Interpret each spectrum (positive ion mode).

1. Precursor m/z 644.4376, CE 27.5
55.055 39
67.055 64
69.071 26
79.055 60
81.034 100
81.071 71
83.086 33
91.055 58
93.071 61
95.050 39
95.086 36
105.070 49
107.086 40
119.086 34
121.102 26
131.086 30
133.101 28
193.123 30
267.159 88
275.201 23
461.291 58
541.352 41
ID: Fragments with one fitting formula: 133.101 C10H13+, 131.086 C10H11+, 121.102 C9H13+, 119.086 C9H11+, 107.086 C8H11+, 105.070 C8H9+, 95.086 C7H11+, 95.050 C6H7O+. No formula scored well. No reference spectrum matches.

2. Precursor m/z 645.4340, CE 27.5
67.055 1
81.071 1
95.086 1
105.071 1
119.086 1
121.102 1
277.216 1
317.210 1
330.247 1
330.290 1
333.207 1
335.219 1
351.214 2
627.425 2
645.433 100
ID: Best ion formula, uncertain: C36H62NaO8+. Estimated probability 0.81.
Annotated peaks: m/z 67.055 C5H7+ | m/z 81.071 C6H9+ | m/z 95.086 C7H11+ | m/z 105.071 C8H9+ | m/z 119.086 C9H11+ | m/z 121.102 C9H13+ | m/z 277.216 C18H29O2+ | m/z 317.210 C18H30NaO3+ | m/z 333.207 C20H29O4+ | m/z 335.219 C18H32NaO4+ | m/z 351.214 C18H32NaO5+ | m/z 627.425 C36H60NaO7+ loss of H2O | m/z 645.433 C36H62NaO8+ (precursor)

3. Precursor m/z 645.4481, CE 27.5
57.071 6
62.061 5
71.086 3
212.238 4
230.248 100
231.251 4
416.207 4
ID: Formula candidates: C37H61N2O7+ (score 0.20, explains 59%). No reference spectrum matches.

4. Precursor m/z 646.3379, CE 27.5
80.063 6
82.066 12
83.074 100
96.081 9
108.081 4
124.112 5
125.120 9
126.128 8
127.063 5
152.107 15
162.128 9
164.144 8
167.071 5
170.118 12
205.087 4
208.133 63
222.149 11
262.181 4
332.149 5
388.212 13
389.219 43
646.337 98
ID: Formula candidates: C38H48NO8+ (score 0.55, explains 94%). Top candidate: [M+H]+ of C38H47NO8. Assuming C38H48NO8+: main product ions: 388.212 C22H30NO5+, 332.149 C18H22NO5+, 262.181 C16H24NO2+, 222.149 C13H20NO2+, 208.133 C12H18NO2+, 170.118 C9H16NO2+, 167.071 C9H11O3+, 164.144 C11H18N+, 162.128 C11H16N+, 152.107 C9H14NO+, 126.128 C8H16N+, 124.112 C8H14N+, 108.081 C7H10N+, 96.081 C6H10N+, 82.066 C5H8N+. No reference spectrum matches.

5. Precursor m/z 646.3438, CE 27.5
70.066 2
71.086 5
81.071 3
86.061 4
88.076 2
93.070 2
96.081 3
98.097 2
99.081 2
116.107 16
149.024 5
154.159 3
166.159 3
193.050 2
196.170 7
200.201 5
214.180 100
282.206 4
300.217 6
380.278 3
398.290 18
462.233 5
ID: Formula candidates: C31H52NO13+ (score 0.66, explains 82%). Assuming C31H52NO13+: peaks explained: 462.233 C21H36NO10+, 398.290 C22H40NO5+, 300.217 C16H30NO4+, 214.180 C12H24NO2+, 200.201 C12H26NO+, 196.170 C12H22NO+, 149.024 C8H5O3+, 71.086 C5H11+. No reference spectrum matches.

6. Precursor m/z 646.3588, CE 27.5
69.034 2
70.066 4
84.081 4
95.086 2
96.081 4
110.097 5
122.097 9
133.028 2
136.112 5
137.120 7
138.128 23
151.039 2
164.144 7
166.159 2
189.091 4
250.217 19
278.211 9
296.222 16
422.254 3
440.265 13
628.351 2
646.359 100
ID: Formula candidates: C35H52NO10+ (score 0.85, explains 86%). Assuming C35H52NO10+: fragments: 440.265 C23H38NO7+, 422.254 C23H36NO6+, 296.222 C17H30NO3+, 278.211 C17H28NO2+, 250.217 C16H28NO+, 189.091 C12H13O2+, 166.159 C11H20N+, 164.144 C11H18N+, 151.039 C8H7O3+, 138.128 C9H16N+, 136.112 C9H14N+, 133.028 C8H5O2+, 122.097 C8H12N+, 110.097 C7H12N+, 96.081 C6H10N+, 95.086 C7H11+, 84.081 C5H10N+, 70.066 C4H8N+, 69.034 C4H5O+. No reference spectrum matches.

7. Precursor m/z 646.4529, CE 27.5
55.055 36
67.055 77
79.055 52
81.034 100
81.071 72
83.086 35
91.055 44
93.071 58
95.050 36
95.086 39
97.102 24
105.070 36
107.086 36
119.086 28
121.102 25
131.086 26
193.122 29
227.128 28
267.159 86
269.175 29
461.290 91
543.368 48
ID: Best ion formula, uncertain: C34H64NO10+. Estimated probability 0.56.
Annotated peaks: m/z 55.055 C4H7+ | m/z 67.055 C5H7+ | m/z 79.055 C6H7+ | m/z 81.034 C5H5O+ | m/z 81.071 C6H9+ | m/z 83.086 C6H11+ | m/z 91.055 C7H7+ | m/z 93.071 C7H9+ | m/z 95.050 C6H7O+ | m/z 95.086 C7H11+ | m/z 97.102 C7H13+ | m/z 105.070 C8H9+ | m/z 107.086 C8H11+ | m/z 119.086 C9H11+ | m/z 121.102 C9H13+ | m/z 131.086 C10H11+ | m/z 193.122 C12H17O2+ | m/z 227.128 C12H19O4+ | m/z 267.159 C15H23O4+ | m/z 269.175 C15H25O4+ | m/z 543.368 C33H51O6+ loss of CH13NO4

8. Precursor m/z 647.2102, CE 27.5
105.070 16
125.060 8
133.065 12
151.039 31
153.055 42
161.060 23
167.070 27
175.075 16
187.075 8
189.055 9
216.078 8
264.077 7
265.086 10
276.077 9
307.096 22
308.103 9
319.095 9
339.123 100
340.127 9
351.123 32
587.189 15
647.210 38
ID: Neutral losses: C2H4O2 to 587.189. Fragments with one fitting formula: 153.055 C8H9O3+, 125.060 C7H9O2+, 105.070 C8H9+. Formula candidates: C33H36NaO12+ (score 0.25, explains 96%). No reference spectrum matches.

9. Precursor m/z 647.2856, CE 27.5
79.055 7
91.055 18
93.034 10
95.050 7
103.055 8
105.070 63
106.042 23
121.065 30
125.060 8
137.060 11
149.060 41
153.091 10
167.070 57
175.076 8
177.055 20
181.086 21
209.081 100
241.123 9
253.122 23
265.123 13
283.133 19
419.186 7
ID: Best ion formula, uncertain: C37H43O10+. Estimated probability 0.58.
Annotated peaks: m/z 79.055 C6H7+ | m/z 91.055 C7H7+ | m/z 93.034 C6H5O+ | m/z 95.050 C6H7O+ | m/z 103.055 C8H7+ | m/z 105.070 C8H9+ | m/z 106.042 C7H6O+• | m/z 121.065 C8H9O+ | m/z 125.060 C7H9O2+ | m/z 137.060 C8H9O2+ | m/z 149.060 C9H9O2+ | m/z 153.091 C9H13O2+ | m/z 167.070 C9H11O3+ | m/z 175.076 C11H11O2+ | m/z 177.055 C10H9O3+ | m/z 181.086 C10H13O3+ | m/z 209.081 C11H13O4+ | m/z 241.123 C16H17O2+ | m/z 253.122 C17H17O2+ | m/z 265.123 C18H17O2+ | m/z 283.133 C18H19O3+ | m/z 419.186 C26H27O5+
Possible structures for C37H42O10 [M+H]+ (probability): Gniditrin, C=C(C)C12OC3(c4ccccc4)OC1C1C4OC4(CO)C(O)C4(O)C(=O)C(C)=CC4C1(O3)C(C)C2OC(=O)C=CC=CC=CCCC (38%) | something else (62%)

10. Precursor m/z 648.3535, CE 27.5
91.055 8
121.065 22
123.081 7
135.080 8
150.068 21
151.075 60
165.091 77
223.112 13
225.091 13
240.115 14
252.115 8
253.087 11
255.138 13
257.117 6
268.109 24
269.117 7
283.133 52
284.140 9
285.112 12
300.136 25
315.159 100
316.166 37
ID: Best ion formula, uncertain: C38H50NO8+. Estimated probability 0.57.
Annotated peaks: m/z 91.055 C7H7+ | m/z 121.065 C8H9O+ | m/z 123.081 C8H11O+ | m/z 135.080 C9H11O+ | m/z 150.068 C9H10O2+• | m/z 151.075 C9H11O2+ | m/z 165.091 C10H13O2+ | m/z 223.112 C16H15O+ | m/z 225.091 C15H13O2+ | m/z 240.115 C16H16O2+• | m/z 253.087 C16H13O3+ | m/z 255.138 C17H19O2+ | m/z 257.117 C16H17O3+ | m/z 268.109 C17H16O3+• | m/z 269.117 C17H17O3+ | m/z 283.133 C18H19O3+ | m/z 285.112 C17H17O4+ | m/z 300.136 C18H20O4+• | m/z 315.159 C19H23O4+ | m/z 316.166 C19H24O4+•

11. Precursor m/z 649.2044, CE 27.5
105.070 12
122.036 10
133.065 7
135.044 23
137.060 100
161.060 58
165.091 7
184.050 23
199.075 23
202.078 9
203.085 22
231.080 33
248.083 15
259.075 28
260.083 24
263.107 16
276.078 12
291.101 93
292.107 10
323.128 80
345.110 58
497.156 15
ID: Fragments with one fitting formula: 105.070 C8H9+. Formula candidates: C36H34NaO10+ (score 0.30, explains 100%). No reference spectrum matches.

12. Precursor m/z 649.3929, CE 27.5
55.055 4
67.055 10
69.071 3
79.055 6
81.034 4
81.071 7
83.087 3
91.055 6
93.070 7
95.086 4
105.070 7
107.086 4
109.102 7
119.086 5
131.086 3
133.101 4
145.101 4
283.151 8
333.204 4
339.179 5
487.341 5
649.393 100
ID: Neutral losses: C6H10O5 to 487.341. Fragments with one fitting formula: 145.101 C11H13+, 133.101 C10H13+, 131.086 C10H11+, 119.086 C9H11+, 109.102 C8H13+, 105.070 C8H9+, 95.086 C7H11+, 93.070 C7H9+, 91.055 C7H7+. Possible markers: 91.055 (benzyl or tropylium). No formula scored well. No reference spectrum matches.

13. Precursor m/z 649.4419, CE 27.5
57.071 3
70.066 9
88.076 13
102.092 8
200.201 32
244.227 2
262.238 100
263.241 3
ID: Formula candidates: C36H61N2O8+ (score 0.65, explains 75%). Assuming C36H61N2O8+: assigned ions: 262.238 C14H32NO3+, 200.201 C12H26NO+, 102.092 C5H12NO+, 88.076 C4H10NO+, 70.066 C4H8N+. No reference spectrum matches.

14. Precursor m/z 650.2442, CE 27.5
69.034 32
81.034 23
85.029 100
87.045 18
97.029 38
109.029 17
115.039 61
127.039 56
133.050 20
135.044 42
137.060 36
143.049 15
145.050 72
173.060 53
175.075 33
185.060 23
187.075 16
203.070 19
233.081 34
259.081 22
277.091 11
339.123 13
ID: Best ion formula, uncertain: C31H40NO14+. Estimated probability 0.84.
Annotated peaks: m/z 69.034 C4H5O+ | m/z 81.034 C5H5O+ | m/z 85.029 C4H5O2+ | m/z 87.045 C4H7O2+ | m/z 97.029 C5H5O2+ | m/z 109.029 C6H5O2+ | m/z 115.039 C5H7O3+ | m/z 127.039 C6H7O3+ | m/z 133.050 C5H9O4+ | m/z 135.044 C8H7O2+ | m/z 137.060 C8H9O2+ | m/z 143.049 C10H7O+ | m/z 145.050 C6H9O4+ | m/z 173.060 C11H9O2+ | m/z 175.075 C11H11O2+ | m/z 185.060 C12H9O2+ | m/z 187.075 C12H11O2+ | m/z 203.070 C12H11O3+ | m/z 233.081 C13H13O4+ | m/z 259.081 C11H15O7+ | m/z 277.091 C11H17O8+ | m/z 339.123 C20H19O5+

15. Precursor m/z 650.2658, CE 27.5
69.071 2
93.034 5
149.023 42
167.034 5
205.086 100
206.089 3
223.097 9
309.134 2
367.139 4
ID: Best ion formula, uncertain: C28H44NO16+. Estimated probability 0.64.
Annotated peaks: m/z 93.034 C6H5O+ | m/z 149.023 C8H5O3+ | m/z 167.034 C8H7O4+ | m/z 205.086 C12H13O3+ | m/z 223.097 C12H15O4+ | m/z 367.139 C18H23O8+

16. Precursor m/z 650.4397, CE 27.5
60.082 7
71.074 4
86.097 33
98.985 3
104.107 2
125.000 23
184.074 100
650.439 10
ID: Likely the lipid PC 25:1;O (C33H65NO9P, [M]+). Estimated probability 0.70.
Annotated peaks: m/z 60.082 C3H10N+ | m/z 86.097 C5H12N+ | m/z 125.000 C2H6O4P+ | m/z 184.074 C5H15NO4P+ | m/z 650.439 C33H65NO9P+ (precursor)

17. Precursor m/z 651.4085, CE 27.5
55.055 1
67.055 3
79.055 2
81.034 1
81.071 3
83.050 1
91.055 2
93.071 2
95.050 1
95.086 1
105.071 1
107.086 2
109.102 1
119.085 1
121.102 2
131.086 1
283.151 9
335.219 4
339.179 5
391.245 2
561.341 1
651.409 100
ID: Fragments with one fitting formula: 131.086 C10H11+, 121.102 C9H13+, 119.085 C9H11+, 79.055 C6H7+. No formula scored well. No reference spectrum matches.

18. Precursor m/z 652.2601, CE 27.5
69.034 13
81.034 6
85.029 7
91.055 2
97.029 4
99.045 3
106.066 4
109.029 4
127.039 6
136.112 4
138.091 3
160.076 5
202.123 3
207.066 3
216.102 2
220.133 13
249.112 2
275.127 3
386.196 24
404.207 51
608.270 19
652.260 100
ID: Best ion formula, uncertain: C31H42NO14+. Estimated probability 0.81.
Annotated peaks: m/z 69.034 C4H5O+ | m/z 81.034 C5H5O+ | m/z 85.029 C4H5O2+ | m/z 91.055 C7H7+ | m/z 97.029 C5H5O2+ | m/z 99.045 C5H7O2+ | m/z 106.066 C7H8N+ | m/z 109.029 C6H5O2+ | m/z 127.039 C6H7O3+ | m/z 136.112 C9H14N+ | m/z 138.091 C8H12NO+ | m/z 160.076 C10H10NO+ | m/z 202.123 C13H16NO+ | m/z 207.066 C11H11O4+ | m/z 216.102 C13H14NO2+ | m/z 220.133 C13H18NO2+ | m/z 249.112 C14H17O4+ | m/z 275.127 C16H19O4+ | m/z 386.196 C22H28NO5+ | m/z 404.207 C22H30NO6+ | m/z 608.270 C30H42NO12+ loss of CO2 | m/z 652.260 C31H42NO14+ (precursor)

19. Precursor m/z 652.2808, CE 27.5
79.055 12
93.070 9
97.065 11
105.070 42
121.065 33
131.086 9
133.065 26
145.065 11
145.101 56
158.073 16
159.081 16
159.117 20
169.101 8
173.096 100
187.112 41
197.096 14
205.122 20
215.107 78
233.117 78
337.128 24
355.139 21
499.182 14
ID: Best ion formula, uncertain: C28H46NO16+. Estimated probability 0.53.
Annotated peaks: m/z 79.055 C6H7+ | m/z 93.070 C7H9+ | m/z 97.065 C6H9O+ | m/z 105.070 C8H9+ | m/z 121.065 C8H9O+ | m/z 131.086 C10H11+ | m/z 133.065 C9H9O+ | m/z 145.065 C10H9O+ | m/z 145.101 C11H13+ | m/z 158.073 C11H10O+• | m/z 159.081 C11H11O+ | m/z 159.117 C12H15+ | m/z 169.101 C13H13+ | m/z 173.096 C12H13O+ | m/z 187.112 C13H15O+ | m/z 197.096 C14H13O+ | m/z 205.122 C13H17O2+ | m/z 215.107 C14H15O2+ | m/z 233.117 C14H17O3+ | m/z 337.128 C17H21O7+ | m/z 355.139 C17H23O8+

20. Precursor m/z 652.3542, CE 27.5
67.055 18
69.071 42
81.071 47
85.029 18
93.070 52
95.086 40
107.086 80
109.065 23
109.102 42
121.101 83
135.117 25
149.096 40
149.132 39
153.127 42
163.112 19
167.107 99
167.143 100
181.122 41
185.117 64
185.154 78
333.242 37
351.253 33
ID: Formula candidates: C30H54NO14+ (score 0.60, explains 90%). Top candidate: [M+NH4]+ of C30H50O14. Assuming C30H54NO14+: fragments: 351.253 C21H35O4+, 333.242 C21H33O3+, 185.154 C11H21O2+, 185.117 C10H17O3+, 181.122 C11H17O2+, 167.143 C11H19O+, 167.107 C10H15O2+, 163.112 C11H15O+, 153.127 C10H17O+, 149.132 C11H17+, 149.096 C10H13O+, 135.117 C10H15+, 121.101 C9H13+, 109.102 C8H13+, 109.065 C7H9O+, 107.086 C8H11+, 95.086 C7H11+, 93.070 C7H9+, 85.029 C4H5O2+, 81.071 C6H9+, 69.071 C5H9+, 67.055 C5H7+. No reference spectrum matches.

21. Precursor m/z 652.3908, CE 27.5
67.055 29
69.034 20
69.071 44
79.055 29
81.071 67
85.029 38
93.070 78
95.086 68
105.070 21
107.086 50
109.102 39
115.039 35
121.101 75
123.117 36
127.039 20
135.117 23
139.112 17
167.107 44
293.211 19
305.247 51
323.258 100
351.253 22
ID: C31H58NO13+; most likely C31H54O13 as [M+NH4]+. No structure assigned. Estimated probability 0.87.
Annotated peaks: m/z 67.055 C5H7+ | m/z 69.034 C4H5O+ | m/z 69.071 C5H9+ | m/z 79.055 C6H7+ | m/z 81.071 C6H9+ | m/z 85.029 C4H5O2+ | m/z 93.070 C7H9+ | m/z 95.086 C7H11+ | m/z 105.070 C8H9+ | m/z 107.086 C8H11+ | m/z 109.102 C8H13+ | m/z 115.039 C5H7O3+ | m/z 121.101 C9H13+ | m/z 123.117 C9H15+ | m/z 127.039 C6H7O3+ | m/z 135.117 C10H15+ | m/z 139.112 C9H15O+ | m/z 167.107 C10H15O2+ | m/z 293.211 C18H29O3+ | m/z 305.247 C20H33O2+ | m/z 323.258 C20H35O3+ | m/z 351.253 C21H35O4+

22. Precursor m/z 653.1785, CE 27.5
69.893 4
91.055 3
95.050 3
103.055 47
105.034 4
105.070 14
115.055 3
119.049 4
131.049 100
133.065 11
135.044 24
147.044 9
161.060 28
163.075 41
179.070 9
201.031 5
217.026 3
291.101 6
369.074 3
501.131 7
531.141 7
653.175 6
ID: Fragments with one fitting formula: 105.070 C8H9+, 103.055 C8H7+. Formula candidates: C33H34O12P+ (score 0.12, explains 97%). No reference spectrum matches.

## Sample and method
Species named by the depositors: Stemona japonica
Acquired on: Q Exactive
Project: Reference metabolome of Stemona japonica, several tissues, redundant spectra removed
